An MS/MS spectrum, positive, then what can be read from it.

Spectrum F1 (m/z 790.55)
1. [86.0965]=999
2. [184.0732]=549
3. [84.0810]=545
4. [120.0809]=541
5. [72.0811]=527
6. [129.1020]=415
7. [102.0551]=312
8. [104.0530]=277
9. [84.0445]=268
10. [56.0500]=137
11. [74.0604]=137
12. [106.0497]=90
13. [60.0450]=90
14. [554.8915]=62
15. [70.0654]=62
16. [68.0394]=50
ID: Low-mass fragments fit 120.0809 C8H10N+, 106.0497 C3H8NO3+, 102.0551 C4H8NO2+, 86.0965 C5H12N+, 84.0810 C5H10N+, 84.0445 C4H6NO+, 74.0604 C3H8NO+, 72.0811 C4H10N+, 70.0654 C4H8N+, 60.0450 C2H6NO+, 56.0500 C3H6N+. Formula: undetermined. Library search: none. RT 7.0 min.

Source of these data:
Sample origin: Mus musculus
Acquired on: Q Exactive
Method: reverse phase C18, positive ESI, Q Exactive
Extract: methanol-water (1:1)
Data set: ABX 3D Mouse Plates 1-16
